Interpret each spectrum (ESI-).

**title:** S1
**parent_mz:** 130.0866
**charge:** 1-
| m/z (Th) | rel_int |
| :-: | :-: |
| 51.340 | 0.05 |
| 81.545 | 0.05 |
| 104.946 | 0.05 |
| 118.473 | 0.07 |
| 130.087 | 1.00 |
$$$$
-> Tentative composition C6H12NO2-. This scan alone may not settle the call. It comes off at 180 s. Collision energy 57.

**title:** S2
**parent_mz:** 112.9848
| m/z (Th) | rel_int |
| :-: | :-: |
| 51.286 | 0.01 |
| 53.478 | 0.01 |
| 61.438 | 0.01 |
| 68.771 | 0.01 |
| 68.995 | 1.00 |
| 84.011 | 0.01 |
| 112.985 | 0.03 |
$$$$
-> Likely Trifluoroacetic acid, O=C(O)C(F)(F)F (C2HF3O2, [M-H]-). This scan alone may not settle the call. Estimated probability 0.77. It comes off at 182 s. Collision energy 57.
Possible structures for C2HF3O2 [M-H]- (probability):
  Trifluoroacetic acid, O=C(O)C(F)(F)F, p=77%
  something else, p=23%
Peak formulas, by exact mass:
  68.995 = CF3- loss of CO2
  112.985 = precursor

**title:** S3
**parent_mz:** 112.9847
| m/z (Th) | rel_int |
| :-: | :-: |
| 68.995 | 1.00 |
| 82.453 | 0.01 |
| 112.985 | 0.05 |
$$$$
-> Likely Trifluoroacetic acid, O=C(O)C(F)(F)F (C2HF3O2, [M-H]-). Class: Carboxylic acids and derivatives. This scan alone may not settle the call. Estimated probability 0.77. It comes off at 177 s. Collision energy 57.
Possible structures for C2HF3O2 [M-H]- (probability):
  Trifluoroacetic acid, O=C(O)C(F)(F)F, p=77%
  something else, p=23%
Peak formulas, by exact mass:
  68.995 = CF3- loss of CO2
  112.985 = precursor

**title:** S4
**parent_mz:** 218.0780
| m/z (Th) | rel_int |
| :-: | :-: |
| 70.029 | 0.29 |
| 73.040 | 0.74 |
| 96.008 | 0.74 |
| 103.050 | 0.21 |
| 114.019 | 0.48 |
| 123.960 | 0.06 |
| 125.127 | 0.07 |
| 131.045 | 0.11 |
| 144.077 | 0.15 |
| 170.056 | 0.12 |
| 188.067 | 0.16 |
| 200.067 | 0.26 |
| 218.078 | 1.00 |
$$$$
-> [M-H]- of C7H13N3O5; a weak lead is Ser-Asn, NC(=O)CC(NC(=O)C(N)CO)C(=O)O or something close to it. Class: Carboxylic acids and derivatives. Estimated probability 0.70. It comes off at 178 s. Collision energy 57.
Possible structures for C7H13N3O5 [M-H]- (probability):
  Ser-Asn, NC(=O)CC(NC(=O)C(N)CO)C(=O)O, p=70%
  something else, p=30%
Peak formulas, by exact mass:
  70.029 = C3H4NO- loss of C4H8N2O4
  73.040 = C2H5N2O- loss of C5H7NO4
  96.008 = C4H2NO2- loss of C3H10N2O3
  103.050 = C3H7N2O2- loss of C4H5NO3
  114.019 = C4H4NO3- loss of C3H8N2O2
  131.045 = C4H7N2O3- loss of C3H5NO2
  144.077 = C5H10N3O2- loss of C2H2O3
  170.056 = C6H8N3O3- loss of CH4O2
  188.067 = C6H10N3O4- loss of CH2O
  200.067 = C7H10N3O4- loss of H2O
  218.078 = precursor

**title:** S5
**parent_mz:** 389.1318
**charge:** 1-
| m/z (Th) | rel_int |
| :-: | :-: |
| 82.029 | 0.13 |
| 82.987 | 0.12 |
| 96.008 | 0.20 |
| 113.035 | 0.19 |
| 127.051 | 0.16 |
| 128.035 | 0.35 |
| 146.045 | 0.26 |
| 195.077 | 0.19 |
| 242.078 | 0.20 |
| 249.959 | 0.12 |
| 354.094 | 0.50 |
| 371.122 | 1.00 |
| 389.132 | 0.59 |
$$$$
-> Composition C14H21N4O9-; not identified further. Class: Polypeptides. Estimated probability 0.93. It comes off at 179 s. Collision energy 57.
Peak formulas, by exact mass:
  82.029 = C4H4NO-
  96.008 = C4H2NO2-
  113.035 = C4H5N2O2-
  127.051 = C5H7N2O2-
  128.035 = C5H6NO3-
  146.045 = C5H8NO4-
  195.077 = C9H11N2O3- loss of C5H10N2O6
  354.094 = C14H16N3O8- loss of H2O + NH3
  389.132 = precursor

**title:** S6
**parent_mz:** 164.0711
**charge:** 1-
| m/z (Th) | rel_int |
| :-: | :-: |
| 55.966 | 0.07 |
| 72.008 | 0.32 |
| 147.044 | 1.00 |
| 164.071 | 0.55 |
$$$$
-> C9H10NO2-; most likely C9H11NO2 as [M-H]-. No structure assigned. This scan alone may not settle the call. Estimated probability 0.75. It comes off at 180 s. Collision energy 57.
Possible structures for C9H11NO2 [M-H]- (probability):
  Phenylalanine, NC(Cc1ccccc1)C(=O)O, p=27%
  something else, p=73%
Peak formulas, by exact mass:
  72.008 = C2H2NO2- loss of C7H8
  147.044 = C9H7O2- loss of NH3
  164.071 = precursor

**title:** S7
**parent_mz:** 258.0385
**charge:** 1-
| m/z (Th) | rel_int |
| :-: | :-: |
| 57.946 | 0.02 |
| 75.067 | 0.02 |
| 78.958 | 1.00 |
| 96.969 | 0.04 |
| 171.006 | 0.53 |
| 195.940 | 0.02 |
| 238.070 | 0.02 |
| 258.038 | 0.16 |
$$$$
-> [M-H]- of C6H14NO8P; best candidate, uncertain: glycero-3-phosphoserine, NC(COP(=O)(O)OCC(O)CO)C(=O)O. Class: Glycerophospholipids. Estimated probability 0.64. It comes off at 179 s. Collision energy 57.
Possible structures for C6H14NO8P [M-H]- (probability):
  glycero-3-phosphoserine, NC(COP(=O)(O)OCC(O)CO)C(=O)O, p=64%
  NC(COP(=O)(O)OC(CO)CO)C(=O)O, p=5%
  something else, p=31%
Peak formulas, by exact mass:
  78.958 = O3P- loss of C6H13NO5
  171.006 = C3H8O6P- loss of C3H5NO2
  258.038 = precursor

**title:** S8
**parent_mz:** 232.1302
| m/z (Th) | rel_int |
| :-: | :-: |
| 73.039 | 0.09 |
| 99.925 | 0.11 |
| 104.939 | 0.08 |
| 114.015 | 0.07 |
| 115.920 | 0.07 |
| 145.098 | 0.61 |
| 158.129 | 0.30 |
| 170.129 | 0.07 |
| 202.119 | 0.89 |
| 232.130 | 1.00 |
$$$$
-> [M-H]- of C9H19N3O4; a weak lead is Seryl-lysine, NCCCCC(NC(=O)C(N)CO)C(=O)O or something close to it. Estimated probability 0.69. It comes off at 182 s. Collision energy 57.
Possible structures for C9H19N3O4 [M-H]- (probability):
  Seryl-lysine, NCCCCC(NC(=O)C(N)CO)C(=O)O, p=69%
  something else, p=31%
Peak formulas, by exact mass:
  73.039 = C2H5N2O- loss of C7H13NO3
  145.098 = C6H13N2O2- loss of C3H5NO2
  158.129 = C7H16N3O- loss of C2H2O3
  170.129 = C8H16N3O- loss of CH2O3
  202.119 = C8H16N3O3- loss of CH2O
  232.130 = precursor

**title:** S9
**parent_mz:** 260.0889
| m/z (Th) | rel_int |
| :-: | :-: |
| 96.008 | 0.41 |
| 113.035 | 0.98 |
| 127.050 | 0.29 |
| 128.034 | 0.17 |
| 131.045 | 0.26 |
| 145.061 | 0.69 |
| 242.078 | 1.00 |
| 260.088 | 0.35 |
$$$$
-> C9H14N3O6-; most likely C9H15N3O6 as [M-H]-. No structure assigned. Estimated probability 0.99. It comes off at 179 s. Collision energy 57.
Possible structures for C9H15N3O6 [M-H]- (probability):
  aspartylglutamine, NC(=O)CCC(NC(=O)C(N)CC(=O)O)C(=O)O, p=29%
  glu-asn, NC(=O)CC(NC(=O)C(N)CCC(=O)O)C(=O)O, p=13%
  something else, p=58%
Peak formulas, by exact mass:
  96.008 = C4H2NO2- loss of C5H12N2O4
  113.035 = C4H5N2O2- loss of C5H9NO4
  127.050 = C5H7N2O2- loss of C4H7NO4
  128.034 = C5H6NO3- loss of C4H8N2O3
  131.045 = C4H7N2O3- loss of C5H7NO3
  145.061 = C5H9N2O3- loss of C4H5NO3
  242.078 = C9H12N3O5- loss of H2O
  260.088 = precursor

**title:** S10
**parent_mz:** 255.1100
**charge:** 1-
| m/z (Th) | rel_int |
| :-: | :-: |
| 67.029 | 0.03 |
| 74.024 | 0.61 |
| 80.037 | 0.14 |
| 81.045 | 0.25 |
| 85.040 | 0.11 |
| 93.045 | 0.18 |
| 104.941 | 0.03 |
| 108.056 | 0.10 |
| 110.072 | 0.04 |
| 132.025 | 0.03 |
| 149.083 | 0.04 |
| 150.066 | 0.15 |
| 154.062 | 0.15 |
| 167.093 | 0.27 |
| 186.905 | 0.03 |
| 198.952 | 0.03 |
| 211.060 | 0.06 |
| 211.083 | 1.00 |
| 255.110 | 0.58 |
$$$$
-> Likely Histidylthreonine, CC(O)C(NC(=O)C(N)Cc1c[nH]cn1)C(=O)O or a close isomer (C10H16N4O4, [M-H]-). Estimated probability 0.71. It comes off at 178 s. Collision energy 57.
Possible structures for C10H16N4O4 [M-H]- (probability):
  Histidylthreonine, CC(O)C(NC(=O)C(N)Cc1c[nH]cn1)C(=O)O, p=71%
  something else, p=29%
Peak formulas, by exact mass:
  74.024 = C2H4NO2- loss of C8H11N3O2
  81.045 = C4H5N2- loss of C6H10N2O4
  85.040 = C3H5N2O- loss of C7H10N2O3
  93.045 = C5H5N2- loss of C5H10N2O4
  108.056 = C5H6N3- loss of C5H9NO4
  150.066 = C7H8N3O- loss of C3H7NO3
  154.062 = C6H8N3O2- loss of C4H7NO2
  167.093 = C7H11N4O- loss of C3H4O3
  211.083 = C8H11N4O3- loss of C2H4O
  255.110 = precursor

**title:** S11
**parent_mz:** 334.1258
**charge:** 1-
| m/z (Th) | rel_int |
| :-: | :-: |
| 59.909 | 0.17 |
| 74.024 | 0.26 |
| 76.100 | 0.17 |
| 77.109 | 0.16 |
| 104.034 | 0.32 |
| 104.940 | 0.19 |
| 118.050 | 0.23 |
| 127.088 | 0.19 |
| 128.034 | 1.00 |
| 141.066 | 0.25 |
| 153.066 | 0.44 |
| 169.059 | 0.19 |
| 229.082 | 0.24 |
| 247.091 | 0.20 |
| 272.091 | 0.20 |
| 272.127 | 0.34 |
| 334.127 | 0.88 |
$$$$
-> Unknown. It comes off at 177 s. Collision energy 57.

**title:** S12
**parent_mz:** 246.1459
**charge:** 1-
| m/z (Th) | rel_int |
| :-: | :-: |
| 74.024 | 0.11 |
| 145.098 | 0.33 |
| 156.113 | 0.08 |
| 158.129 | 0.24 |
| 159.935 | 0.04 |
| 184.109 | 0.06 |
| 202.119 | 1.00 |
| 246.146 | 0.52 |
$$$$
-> Composition C10H20N3O4-; not identified further. It comes off at 180 s. Collision energy 57.

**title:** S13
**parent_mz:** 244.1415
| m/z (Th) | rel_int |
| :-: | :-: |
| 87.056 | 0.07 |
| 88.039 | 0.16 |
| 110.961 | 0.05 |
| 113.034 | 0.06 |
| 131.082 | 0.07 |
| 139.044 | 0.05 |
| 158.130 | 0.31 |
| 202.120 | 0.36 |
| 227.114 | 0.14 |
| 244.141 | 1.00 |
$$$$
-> C9H18N5O3-; most likely C9H19N5O3 as [M-H]-. No structure assigned. Estimated probability 0.99. It comes off at 179 s. Collision energy 57.
Possible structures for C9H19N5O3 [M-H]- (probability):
  Arginylalanine, CC(NC(=O)C(N)CCCNC(=N)N)C(=O)O, p=24%
  alanylarginine, CC(N)C(=O)NC(CCCN=C(N)N)C(=O)O, p=10%
  something else, p=66%
Peak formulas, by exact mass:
  87.056 = C3H7N2O- loss of C6H11N3O2
  88.039 = C3H6NO2- loss of C6H12N4O
  113.034 = C4H5N2O2- loss of C5H13N3O
  131.082 = C5H11N2O2- loss of C4H7N3O
  158.130 = C7H16N3O- loss of C2H2N2O2
  227.114 = C9H15N4O3- loss of NH3
  244.141 = precursor

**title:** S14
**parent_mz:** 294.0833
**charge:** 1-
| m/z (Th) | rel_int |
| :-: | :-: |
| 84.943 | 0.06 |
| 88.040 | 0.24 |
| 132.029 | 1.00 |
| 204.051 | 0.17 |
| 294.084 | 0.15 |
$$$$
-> [M-H]- of C10H17NO9; best candidate, uncertain: O=C(O)CC(NCC(=O)C(O)C(O)C(O)CO)C(=O)O. Estimated probability 0.52. It comes off at 180 s. Collision energy 57.
Possible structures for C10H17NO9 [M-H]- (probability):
  O=C(O)CC(NCC(=O)C(O)C(O)C(O)CO)C(=O)O, p=52%
  O=C(O)CC(NCC1(O)OC(CO)C(O)C1O)C(=O)O, p=4%
  something else, p=44%
Peak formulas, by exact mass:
  88.040 = C3H6NO2-
  132.029 = C4H6NO4- loss of C6H10O5
  204.051 = C7H10NO6- loss of C3H6O3
  294.084 = precursor

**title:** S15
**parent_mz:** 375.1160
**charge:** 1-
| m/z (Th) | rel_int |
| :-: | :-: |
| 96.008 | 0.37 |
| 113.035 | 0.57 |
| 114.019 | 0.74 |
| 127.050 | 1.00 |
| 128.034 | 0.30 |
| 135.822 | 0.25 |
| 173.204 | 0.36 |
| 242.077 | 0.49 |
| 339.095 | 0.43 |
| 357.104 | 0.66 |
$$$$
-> Likely Asp-Glu-Asn, NC(=O)CC(NC(=O)C(CCC(=O)O)NC(=O)C(N)CC(=O)O)C(=O)O or a close isomer (C13H20N4O9, [M-H]-). Estimated probability 0.73. It comes off at 181 s. Collision energy 57.
Possible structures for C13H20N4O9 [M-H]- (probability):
  Asp-Glu-Asn, NC(=O)CC(NC(=O)C(CCC(=O)O)NC(=O)C(N)CC(=O)O)C(=O)O, p=73%
  something else, p=27%
Peak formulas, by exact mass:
  96.008 = C4H2NO2-
  113.035 = C4H5N2O2-
  114.019 = C4H4NO3-
  127.050 = C5H7N2O2-
  128.034 = C5H6NO3-
  242.077 = C9H12N3O5- loss of C4H7NO4
  339.095 = C13H15N4O7- loss of 2 H2O
  357.104 = C13H17N4O8- loss of H2O

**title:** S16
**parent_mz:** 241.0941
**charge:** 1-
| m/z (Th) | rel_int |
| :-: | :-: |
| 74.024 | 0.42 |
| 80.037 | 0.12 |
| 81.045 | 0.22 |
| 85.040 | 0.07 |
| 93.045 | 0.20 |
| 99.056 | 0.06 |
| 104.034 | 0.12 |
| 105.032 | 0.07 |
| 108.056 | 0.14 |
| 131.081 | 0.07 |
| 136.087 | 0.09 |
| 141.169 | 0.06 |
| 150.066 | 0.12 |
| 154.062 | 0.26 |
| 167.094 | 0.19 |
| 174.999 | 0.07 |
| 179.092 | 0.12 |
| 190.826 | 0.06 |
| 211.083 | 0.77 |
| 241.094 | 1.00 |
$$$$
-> [M-H]- of C9H14N4O4; a weak lead is Histidylserine, NC(Cc1c[nH]cn1)C(=O)NC(CO)C(=O)O or something close to it. Estimated probability 0.51. It comes off at 179 s. Collision energy 57.
Possible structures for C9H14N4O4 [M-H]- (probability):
  Histidylserine, NC(Cc1c[nH]cn1)C(=O)NC(CO)C(=O)O, p=51%
  something else, p=49%
Peak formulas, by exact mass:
  74.024 = C2H4NO2- loss of C7H9N3O2
  81.045 = C4H5N2- loss of C5H8N2O4
  85.040 = C3H5N2O- loss of C6H8N2O3
  93.045 = C5H5N2- loss of C4H8N2O4
  99.056 = C4H7N2O- loss of C5H6N2O3
  104.034 = C3H6NO3- loss of C6H7N3O
  108.056 = C5H6N3- loss of C4H7NO4
  131.081 = C5H11N2O2- loss of C4H2N2O2
  136.087 = C7H10N3- loss of C2H3NO4
  150.066 = C7H8N3O- loss of C2H5NO3
  154.062 = C6H8N3O2- loss of C3H5NO2
  167.094 = C7H11N4O- loss of C2H2O3
  179.092 = C8H11N4O- loss of CH2O3
  211.083 = C8H11N4O3- loss of CH2O
  241.094 = precursor

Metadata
Mass spectrometer: Thermo Q Exactive HF hybrid Orbitrap
Run details: run type: pooled QC; factor: Pool; material: Media; sample source: bacterial growth media
Data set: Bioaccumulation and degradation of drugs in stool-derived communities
